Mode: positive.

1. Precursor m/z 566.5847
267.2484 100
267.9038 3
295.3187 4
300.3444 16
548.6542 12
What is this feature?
Ion formula probably C37H76NO2+. This scan alone may not settle the call. Some main peaks are unassigned, so the spectrum may be mixed. Elutes at 63.3 min.

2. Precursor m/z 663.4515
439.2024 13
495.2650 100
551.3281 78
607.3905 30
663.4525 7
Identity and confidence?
Likely Tris(2,4-di-tert-butylphenyl)phosphate, CC(C)(C)c1ccc(OP(=O)(Oc2ccc(C(C)(C)C)cc2C(C)(C)C)Oc2ccc(C(C)(C)C)cc2C(C)(C)C)c(C(C)(C)C)c1 or a close isomer (C42H63O4P, [M+H]+). Likely class: Organic phosphoric acids and derivatives. (p = 0.75). Elutes at 62.2 min.
Candidates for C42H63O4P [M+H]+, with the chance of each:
  Tris(2,4-di-tert-butylphenyl)phosphate, CC(C)(C)c1ccc(OP(=O)(Oc2ccc(C(C)(C)C)cc2C(C)(C)C)Oc2ccc(C(C)(C)C)cc2C(C)(C)C)c(C(C)(C)C)c1, p=40%
  tris(3,5-ditert-butylphenyl) phosphate, CC(C)(C)c1cc(OP(=O)(Oc2cc(C(C)(C)C)cc(C(C)(C)C)c2)Oc2cc(C(C)(C)C)cc(C(C)(C)C)c2)cc(C(C)(C)C)c1, p=4%
  not listed, p=56%
Peaks:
  439.2024 = C26H32O4P+
  495.2650 = C30H40O4P+
  551.3281 = C34H48O4P+
  607.3905 = C38H56O4P+ (loss of C4H8)
  663.4525 = precursor

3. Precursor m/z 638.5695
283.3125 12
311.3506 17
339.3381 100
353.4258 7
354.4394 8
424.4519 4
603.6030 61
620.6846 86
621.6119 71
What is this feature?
Ion formula probably C39H76NO5+. This scan alone may not settle the call. Some main peaks are unassigned, so the spectrum may be mixed. Elutes at 62.4 min.

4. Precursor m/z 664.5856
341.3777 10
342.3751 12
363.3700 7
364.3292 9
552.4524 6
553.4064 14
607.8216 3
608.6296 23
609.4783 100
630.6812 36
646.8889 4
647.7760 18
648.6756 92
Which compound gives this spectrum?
Ion formula probably C41H78NO5+. This scan alone may not settle the call. Some main peaks are unassigned, so the spectrum may be mixed. Elutes at 63.6 min.

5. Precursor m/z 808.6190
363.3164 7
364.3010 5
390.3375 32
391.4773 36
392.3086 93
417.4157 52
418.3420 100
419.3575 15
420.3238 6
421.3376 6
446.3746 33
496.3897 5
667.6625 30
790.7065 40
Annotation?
Ion formula probably C47H87NO7P+. (p = 0.58). Elutes at 62.8 min.
Peaks:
  364.3010 = C26H38N+
  390.3375 = C25H44NO2+
  418.3420 = C23H49NO3P+
  446.3746 = C25H53NO3P+
  496.3897 = C29H55NO3P+
  667.6625 = C46H85NO+•

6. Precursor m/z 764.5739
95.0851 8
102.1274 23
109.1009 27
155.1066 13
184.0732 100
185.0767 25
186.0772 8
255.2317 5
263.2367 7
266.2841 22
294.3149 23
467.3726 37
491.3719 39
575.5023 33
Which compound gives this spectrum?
Low-mass fragments fit 155.1066 C9H15O2+, 109.1009 C8H13+, 102.1274 C6H16N+, 95.0851 C7H11+. Elutes at 62.3 min.

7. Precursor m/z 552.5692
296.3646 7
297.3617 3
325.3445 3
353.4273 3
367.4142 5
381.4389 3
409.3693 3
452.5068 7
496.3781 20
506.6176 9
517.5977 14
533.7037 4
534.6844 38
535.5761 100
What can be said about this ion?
Ion formula probably C36H74NO2+. Elutes at 63.2 min.

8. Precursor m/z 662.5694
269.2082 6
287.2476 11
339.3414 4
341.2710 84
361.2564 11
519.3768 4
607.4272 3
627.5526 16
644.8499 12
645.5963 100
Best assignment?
Ion formula C41H76NO5+; adduct and structure open. This scan alone may not settle the call. Some main peaks are unassigned, so the spectrum may be mixed. Elutes at 62.4 min.

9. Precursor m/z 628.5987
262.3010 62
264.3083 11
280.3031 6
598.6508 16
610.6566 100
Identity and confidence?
Ion formula C42H78NO2+; adduct and structure open. This scan alone may not settle the call. Some main peaks are unassigned, so the spectrum may be mixed. Elutes at 62.9 min.

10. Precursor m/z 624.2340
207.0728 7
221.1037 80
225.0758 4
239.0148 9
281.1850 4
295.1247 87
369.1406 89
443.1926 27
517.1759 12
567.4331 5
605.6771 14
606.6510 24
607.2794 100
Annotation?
Likely siloxane background ion. This scan alone may not settle the call. (p = 0.93). Elutes at 62.4 min.

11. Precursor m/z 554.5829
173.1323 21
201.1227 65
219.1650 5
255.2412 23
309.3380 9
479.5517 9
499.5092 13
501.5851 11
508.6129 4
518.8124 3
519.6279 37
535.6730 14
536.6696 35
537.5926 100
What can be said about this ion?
Ion formula probably C36H76NO2+. This scan alone may not settle the call. Elutes at 63.5 min.

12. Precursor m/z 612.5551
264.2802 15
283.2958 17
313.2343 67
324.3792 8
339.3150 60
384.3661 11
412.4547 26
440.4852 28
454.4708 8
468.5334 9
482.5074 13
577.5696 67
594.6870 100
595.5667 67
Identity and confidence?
Ion formula probably C37H74NO5+. Elutes at 62.0 min.

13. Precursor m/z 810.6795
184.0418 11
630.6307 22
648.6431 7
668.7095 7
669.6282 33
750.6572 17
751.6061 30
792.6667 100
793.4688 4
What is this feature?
Tentatively the lipid HexCer 42:2;O2 (C48H91NO8, [M+H]+). (p = 0.51). Elutes at 62.0 min.
Peaks:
  648.6431 = C46H82N+
  750.6572 = C46H88NO6+ (loss of C2H4O2)
  751.6061 = C45H83O8+ (loss of C3H9N)
  792.6667 = C48H90NO7+ (loss of H2O)

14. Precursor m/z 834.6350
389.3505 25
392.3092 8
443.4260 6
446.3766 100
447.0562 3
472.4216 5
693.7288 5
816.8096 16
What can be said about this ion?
Ion formula C49H89NO7P+; adduct and structure open. Likely class: Glycerophospholipids. This scan alone may not settle the call. (p = 0.96). Elutes at 63.4 min.
Peaks:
  443.4260 = C31H55O+

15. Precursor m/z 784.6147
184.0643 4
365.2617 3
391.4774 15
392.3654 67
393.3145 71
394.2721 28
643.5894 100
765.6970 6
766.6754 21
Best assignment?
Tentatively the lipid PE O-40:3 (C45H86NO7P, [M+H]+). This scan alone may not settle the call. (p = 0.66). Elutes at 62.6 min.
Peaks:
  393.3145 = C28H41O+

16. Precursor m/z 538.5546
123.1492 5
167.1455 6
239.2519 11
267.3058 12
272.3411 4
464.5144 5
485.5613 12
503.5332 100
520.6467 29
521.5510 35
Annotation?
Ion formula C35H72NO2+; adduct and structure open. This scan alone may not settle the call. Elutes at 62.1 min.

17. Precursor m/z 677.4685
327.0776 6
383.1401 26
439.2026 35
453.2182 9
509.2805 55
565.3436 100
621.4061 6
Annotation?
Ion formula probably C43H66O4P+. (p = 0.52). Elutes at 62.3 min.
Peaks:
  327.0776 = C18H16O4P+
  383.1401 = C22H24O4P+
  439.2026 = C26H32O4P+
  453.2182 = C27H34O4P+
  509.2805 = C31H42O4P+
  565.3436 = C35H50O4P+
  621.4061 = C39H58O4P+ (loss of C4H8)

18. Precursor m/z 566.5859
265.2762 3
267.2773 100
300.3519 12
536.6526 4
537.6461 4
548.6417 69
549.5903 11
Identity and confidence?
Ion formula probably C37H76NO2+. This scan alone may not settle the call. Some main peaks are unassigned, so the spectrum may be mixed. Elutes at 62.0 min.

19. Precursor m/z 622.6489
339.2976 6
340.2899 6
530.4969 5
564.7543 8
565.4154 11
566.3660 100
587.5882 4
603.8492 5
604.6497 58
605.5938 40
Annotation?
Ion formula probably C41H84NO2+. This scan alone may not settle the call. Some main peaks are unassigned, so the spectrum may be mixed. Elutes at 62.5 min.

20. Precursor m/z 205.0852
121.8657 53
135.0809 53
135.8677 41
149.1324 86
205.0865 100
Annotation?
Ion formula probably C12H13O3+. This scan alone may not settle the call. Elutes at 63.3 min.

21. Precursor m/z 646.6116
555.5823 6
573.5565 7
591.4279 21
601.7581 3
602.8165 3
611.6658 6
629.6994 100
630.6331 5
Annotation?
Ion formula probably C42H80NO3+. This scan alone may not settle the call. Some main peaks are unassigned, so the spectrum may be mixed. Elutes at 63.2 min.

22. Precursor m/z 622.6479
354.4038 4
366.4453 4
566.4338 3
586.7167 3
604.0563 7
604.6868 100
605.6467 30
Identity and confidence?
Ion formula probably C41H84NO2+. This scan alone may not settle the call. Elutes at 63.5 min.

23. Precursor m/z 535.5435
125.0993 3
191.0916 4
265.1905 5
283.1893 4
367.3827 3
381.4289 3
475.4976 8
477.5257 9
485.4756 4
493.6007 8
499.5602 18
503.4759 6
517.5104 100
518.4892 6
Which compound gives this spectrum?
Ion formula probably C36H71O2+. This scan alone may not settle the call. Elutes at 63.5 min.

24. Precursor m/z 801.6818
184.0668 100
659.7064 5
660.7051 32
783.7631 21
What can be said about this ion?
Ion formula probably C46H94N2O6P+. Some main peaks are unassigned, so the spectrum may be mixed. Elutes at 62.8 min.

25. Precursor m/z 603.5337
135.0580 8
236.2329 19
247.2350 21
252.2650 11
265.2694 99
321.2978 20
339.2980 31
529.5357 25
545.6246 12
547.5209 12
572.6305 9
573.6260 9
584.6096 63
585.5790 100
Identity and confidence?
Ion formula probably C39H71O4+. Some main peaks are unassigned, so the spectrum may be mixed. Elutes at 62.5 min.

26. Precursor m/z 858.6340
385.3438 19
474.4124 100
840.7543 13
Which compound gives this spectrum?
Ion formula C51H89NO7P+; adduct and structure open. This scan alone may not settle the call. Elutes at 63.4 min.

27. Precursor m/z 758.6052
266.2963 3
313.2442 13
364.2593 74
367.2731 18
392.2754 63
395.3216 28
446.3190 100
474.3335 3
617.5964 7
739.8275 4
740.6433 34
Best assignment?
Ion formula probably C43H85NO7P+. This scan alone may not settle the call. Elutes at 63.3 min.

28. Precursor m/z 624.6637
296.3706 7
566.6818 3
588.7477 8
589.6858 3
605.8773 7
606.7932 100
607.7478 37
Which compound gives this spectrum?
Ion formula probably C41H86NO2+. This scan alone may not settle the call. Elutes at 63.4 min.

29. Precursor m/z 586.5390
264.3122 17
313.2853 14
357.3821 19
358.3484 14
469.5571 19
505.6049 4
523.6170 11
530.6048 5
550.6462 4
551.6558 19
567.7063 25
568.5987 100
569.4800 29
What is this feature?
Ion formula probably C35H72NO5+. This scan alone may not settle the call. Some main peaks are unassigned, so the spectrum may be mixed. Elutes at 62.1 min.

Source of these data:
Source: Homo sapiens
Mass spectrometer: LTQ Orbitrap Velos
Time: 0 h
Method: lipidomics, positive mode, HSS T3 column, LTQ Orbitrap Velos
Treatment: mock infection
Extract: MPLEx chloroform phase (lipids)
Material: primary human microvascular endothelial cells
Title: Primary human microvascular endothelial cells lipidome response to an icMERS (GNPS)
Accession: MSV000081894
